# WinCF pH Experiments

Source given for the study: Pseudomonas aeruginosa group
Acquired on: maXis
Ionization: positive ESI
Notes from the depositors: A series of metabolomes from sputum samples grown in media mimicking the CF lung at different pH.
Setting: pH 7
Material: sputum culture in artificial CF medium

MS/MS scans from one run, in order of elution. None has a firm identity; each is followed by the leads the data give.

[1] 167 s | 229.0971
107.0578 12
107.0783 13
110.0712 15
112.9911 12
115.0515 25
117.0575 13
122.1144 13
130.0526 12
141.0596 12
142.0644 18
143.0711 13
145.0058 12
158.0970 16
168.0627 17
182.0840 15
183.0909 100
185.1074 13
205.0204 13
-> Ion C13H13N2O2+, likely [M+H]+ of C13H12N2O2; structure open.

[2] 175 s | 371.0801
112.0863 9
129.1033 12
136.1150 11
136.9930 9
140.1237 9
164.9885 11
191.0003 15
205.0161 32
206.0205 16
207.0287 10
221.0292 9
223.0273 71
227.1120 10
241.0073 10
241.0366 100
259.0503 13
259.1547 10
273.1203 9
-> Tentative composition C19H16ClN2O4+. This scan alone may not settle the call. Confidence 0.71.
Annotated peaks: m/z 241.0366 C10H10ClN2O3+ loss of C9H6O; m/z 205.0161 C10H6ClN2O+ loss of C9H10O3; m/z 191.0003 C9H4ClN2O+ loss of C10H12O3

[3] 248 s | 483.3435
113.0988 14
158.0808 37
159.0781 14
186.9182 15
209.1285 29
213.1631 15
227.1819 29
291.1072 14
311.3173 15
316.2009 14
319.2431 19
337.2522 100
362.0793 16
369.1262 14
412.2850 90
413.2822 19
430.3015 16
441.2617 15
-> Likely glycocholic acid, CC(CCC(=O)NCC(=O)O)C1CCC2C3C(O)CC4CC(O)CCC4(C)C3CC(O)C12C or a close isomer (C26H43NO6, [M+NH4]+). Likely class: Steroids and steroid derivatives. Confidence 0.75.
Annotated peaks: m/z 413.2822 C25H37N2O3+ loss of CH10O3; m/z 412.2850 C26H38NO3+ loss of H9NO3; m/z 337.2522 C24H33O+ loss of C2H14N2O5; m/z 319.2431 C24H31+ loss of C2H16N2O6; m/z 213.1631 C16H21+; m/z 209.1285 C11H17N2O2+; m/z 158.0808 C7H12NO3+
Possible structures for C26H43NO6 [M+NH4]+ (probability): 0.05 CC(CCC(=O)NCC(=O)O)C1CCC2C3CC(O)C4C(O)CCCC4(C)C3CC(O)C12C; 0.04 CC(CCC(=O)NCC(=O)O)C1CCC2C3CC(O)C4CC(O)CCC4(C)C3CC(O)C12C; 0.03 glycocholic acid, CC(CCC(=O)NCC(=O)O)C1CCC2C3C(O)CC4CC(O)CCC4(C)C3CC(O)C12C; 0.88 something else

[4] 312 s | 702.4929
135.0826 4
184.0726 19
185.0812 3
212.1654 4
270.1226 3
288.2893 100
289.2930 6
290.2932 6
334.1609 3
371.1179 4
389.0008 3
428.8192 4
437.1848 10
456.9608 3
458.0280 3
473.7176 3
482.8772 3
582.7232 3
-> Tentative composition C41H68NO8+. Confidence 0.60.
Annotated peaks: m/z 288.2893 C17H38NO2+; m/z 184.0726 C9H12O4+•

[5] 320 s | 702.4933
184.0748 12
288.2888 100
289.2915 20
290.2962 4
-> Tentative composition C41H68NO8+. This scan alone may not settle the call. Confidence 0.79.
Annotated peaks: m/z 288.2888 C17H38NO2+; m/z 184.0748 C12H10NO+

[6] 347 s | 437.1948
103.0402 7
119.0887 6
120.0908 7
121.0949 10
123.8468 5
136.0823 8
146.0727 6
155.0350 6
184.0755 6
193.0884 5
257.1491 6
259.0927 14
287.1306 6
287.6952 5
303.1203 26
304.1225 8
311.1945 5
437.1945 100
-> Tentative composition C24H30NaO6+. This scan alone may not settle the call.

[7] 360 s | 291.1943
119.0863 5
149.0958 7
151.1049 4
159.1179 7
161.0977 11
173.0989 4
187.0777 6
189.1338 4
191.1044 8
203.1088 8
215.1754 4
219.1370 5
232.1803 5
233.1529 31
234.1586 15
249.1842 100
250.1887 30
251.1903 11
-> Composition C18H27O3+; not identified further. This scan alone may not settle the call. Confidence 0.96.
Annotated peaks: m/z 249.1842 C16H25O2+ loss of C2H2O; m/z 233.1529 C15H21O2+ loss of C3H6O; m/z 219.1370 C14H19O2+ loss of C4H8O; m/z 149.0958 C10H13O+ loss of C8H14O2; m/z 119.0863 C9H11+ loss of C9H16O3

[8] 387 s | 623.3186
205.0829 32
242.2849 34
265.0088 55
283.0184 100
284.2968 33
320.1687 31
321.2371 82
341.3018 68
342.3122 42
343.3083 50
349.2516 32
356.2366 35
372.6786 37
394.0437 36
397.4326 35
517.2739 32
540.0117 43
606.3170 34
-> Tentative composition C27H53NaO12P+. This scan alone may not settle the call.

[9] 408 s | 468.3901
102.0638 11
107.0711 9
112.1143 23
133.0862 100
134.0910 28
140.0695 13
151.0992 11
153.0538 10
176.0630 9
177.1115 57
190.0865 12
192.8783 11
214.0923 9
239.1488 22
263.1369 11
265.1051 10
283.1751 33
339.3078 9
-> Tentative composition C24H54NO7+. Confidence 0.65.
Annotated peaks: m/z 283.1751 C12H27O7+ loss of C12H27N; m/z 239.1488 C10H23O6+; m/z 214.0923 C6H16NO7+; m/z 153.0538 C8H9O3+; m/z 151.0992 C9H13NO+•; m/z 107.0711 C4H11O3+
Possible structures for C24H50O7 [M+NH4]+ (probability): 0.38 Hexaethylene glycol monododecyl ether, CCCCCCCCCCCCOCCOCCOCCOCCOCCOCCO; 0.06 CC(C)CC(C)CC(OCCOCCOCCOCCOCCOCCO)C(C)(C)C; 0.04 CC(C)CC(C)CC(CC(C)C)OCCOCCOCCOCCOCCOCCO; 0.52 something else

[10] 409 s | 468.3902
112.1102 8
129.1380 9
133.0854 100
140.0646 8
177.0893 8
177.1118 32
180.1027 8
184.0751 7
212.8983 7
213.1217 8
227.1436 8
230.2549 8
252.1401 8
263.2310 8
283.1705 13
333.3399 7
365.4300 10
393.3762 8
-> Ion C24H54NO7+, likely [M+NH4]+ of C24H50O7; structure open. Confidence 0.75.
Annotated peaks: m/z 180.1027 C10H14NO2+
Possible structures for C24H50O7 [M+NH4]+ (probability): 0.38 Hexaethylene glycol monododecyl ether, CCCCCCCCCCCCOCCOCCOCCOCCOCCOCCO; 0.05 CC(C)CC(C)CC(OCCOCCOCCOCCOCCOCCO)C(C)(C)C; 0.05 CC(C)CC(C)CC(CC(C)C)OCCOCCOCCOCCOCCOCCO; 0.03 CCCCCCCC(CCCC)OCCOCCOCCOCCOCCOCCO; 0.49 something else

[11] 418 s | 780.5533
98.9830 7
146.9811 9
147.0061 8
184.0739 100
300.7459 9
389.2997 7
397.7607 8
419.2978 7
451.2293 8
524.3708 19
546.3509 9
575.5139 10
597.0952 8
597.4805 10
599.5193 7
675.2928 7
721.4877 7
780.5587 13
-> Ion C44H79NO8P+, likely [M+H]+ of C44H78NO8P; structure open. Likely class: Glycerophospholipids. Confidence 0.82.
Annotated peaks: m/z 780.5587 C44H79NO8P+ precursor; m/z 575.5139 C34H72O4P+; m/z 524.3708 C26H55NO7P+; m/z 184.0739 C5H15NO4P+; m/z 147.0061 CH8O6P+

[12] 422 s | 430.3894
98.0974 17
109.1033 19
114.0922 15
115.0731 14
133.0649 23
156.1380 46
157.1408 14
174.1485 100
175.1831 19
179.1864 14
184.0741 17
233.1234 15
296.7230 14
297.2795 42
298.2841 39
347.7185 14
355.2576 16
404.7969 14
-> Tentative composition C25H52NO4+.

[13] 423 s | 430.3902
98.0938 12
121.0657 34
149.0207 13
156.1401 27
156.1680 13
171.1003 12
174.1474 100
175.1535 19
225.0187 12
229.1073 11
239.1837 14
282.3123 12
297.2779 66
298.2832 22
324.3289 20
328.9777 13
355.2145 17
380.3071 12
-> Tentative composition C25H52NO4+. This scan alone may not settle the call.

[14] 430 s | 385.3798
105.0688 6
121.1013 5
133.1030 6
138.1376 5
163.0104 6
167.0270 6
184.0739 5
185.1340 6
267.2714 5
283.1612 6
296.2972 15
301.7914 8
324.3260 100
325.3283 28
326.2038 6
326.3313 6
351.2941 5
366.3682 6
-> Fragments with one fitting formula: 121.1013 C9H13+. Formula candidates: C23H49N2O2+ 0.08. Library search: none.

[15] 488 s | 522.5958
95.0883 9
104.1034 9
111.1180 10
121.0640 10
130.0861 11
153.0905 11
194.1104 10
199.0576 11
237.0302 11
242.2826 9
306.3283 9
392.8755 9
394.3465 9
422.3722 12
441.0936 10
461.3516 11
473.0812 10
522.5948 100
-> Tentative composition C36H76N+. This scan alone may not settle the call.

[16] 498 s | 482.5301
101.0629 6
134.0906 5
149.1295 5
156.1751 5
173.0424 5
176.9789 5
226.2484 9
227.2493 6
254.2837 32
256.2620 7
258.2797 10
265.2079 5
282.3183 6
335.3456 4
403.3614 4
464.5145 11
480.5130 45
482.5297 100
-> Fragments with one fitting formula: 156.1751 C10H22N+. Formula candidates: C32H68NO+ 0.39. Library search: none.

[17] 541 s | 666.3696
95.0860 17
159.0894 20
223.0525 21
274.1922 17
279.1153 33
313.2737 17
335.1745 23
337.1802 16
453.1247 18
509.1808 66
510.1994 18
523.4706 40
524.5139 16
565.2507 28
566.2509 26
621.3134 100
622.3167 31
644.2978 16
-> Losses from the precursor: C2H7N to 621.3134. Fragments with one fitting formula: 95.0860 C7H11+. No formula scored well. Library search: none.

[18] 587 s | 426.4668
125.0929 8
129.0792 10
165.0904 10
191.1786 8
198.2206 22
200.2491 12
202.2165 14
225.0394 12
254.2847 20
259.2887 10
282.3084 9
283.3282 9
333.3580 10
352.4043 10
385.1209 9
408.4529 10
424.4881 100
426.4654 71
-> Tentative composition C28H60NO+.

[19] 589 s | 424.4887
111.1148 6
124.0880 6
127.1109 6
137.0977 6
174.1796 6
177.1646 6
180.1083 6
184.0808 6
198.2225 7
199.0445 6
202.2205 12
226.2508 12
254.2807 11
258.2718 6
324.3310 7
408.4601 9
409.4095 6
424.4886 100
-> Tentative composition C29H62N+. This scan alone may not settle the call.

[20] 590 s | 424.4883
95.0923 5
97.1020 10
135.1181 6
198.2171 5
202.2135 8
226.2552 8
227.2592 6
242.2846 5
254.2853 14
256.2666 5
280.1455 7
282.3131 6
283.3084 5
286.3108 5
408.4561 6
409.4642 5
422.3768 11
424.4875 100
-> Tentative composition C29H62N+.

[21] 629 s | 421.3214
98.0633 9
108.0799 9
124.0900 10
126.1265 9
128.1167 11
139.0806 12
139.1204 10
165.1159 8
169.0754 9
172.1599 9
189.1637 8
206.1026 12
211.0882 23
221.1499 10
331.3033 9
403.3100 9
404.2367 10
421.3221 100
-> Losses from the precursor: H2O to 403.3100. Fragments with one fitting formula: 126.1265 C8H16N+, 108.0799 C7H10N+. No formula scored well. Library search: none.
